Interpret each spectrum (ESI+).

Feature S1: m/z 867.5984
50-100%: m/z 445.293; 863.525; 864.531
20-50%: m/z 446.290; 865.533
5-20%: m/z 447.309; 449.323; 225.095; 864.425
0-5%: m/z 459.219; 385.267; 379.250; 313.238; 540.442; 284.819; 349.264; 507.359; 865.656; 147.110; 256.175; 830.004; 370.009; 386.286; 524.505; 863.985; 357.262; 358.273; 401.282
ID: Best ion formula, uncertain: C50H84NaO10+. A better scan would help confirm this. Much of the strong signal is not assigned to this ion. Elutes at 468 s.

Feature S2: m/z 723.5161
50-100%: m/z 345.240 [C20H34NaO3+]
20-50%: m/z 346.244
5-20%: m/z 401.267; 721.508
0-5%: m/z 402.270; 347.245; 338.105; 723.506; 721.424; 365.132; 720.452; 720.511; 125.019; 405.303
ID: Best ion formula, uncertain: C43H72NaO7+. (p = 0.80). Elutes at 428 s.

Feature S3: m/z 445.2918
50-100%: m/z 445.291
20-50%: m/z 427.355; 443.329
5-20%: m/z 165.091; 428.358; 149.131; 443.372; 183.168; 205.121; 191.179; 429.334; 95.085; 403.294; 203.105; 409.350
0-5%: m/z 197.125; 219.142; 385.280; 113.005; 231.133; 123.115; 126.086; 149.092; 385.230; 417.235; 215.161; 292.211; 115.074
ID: Fragments with one fitting formula: 165.091 C10H13O2+, 149.092 C5H13N2O3+, 95.085 C7H11+. No formula scored well. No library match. Elutes at 447 s.

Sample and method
Source: Homo sapiens
Acquired on: maXis
Study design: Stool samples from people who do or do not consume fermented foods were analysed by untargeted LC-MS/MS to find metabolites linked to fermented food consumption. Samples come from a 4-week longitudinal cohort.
This injection: material: feces
Study: Danone fermentation study
MassIVE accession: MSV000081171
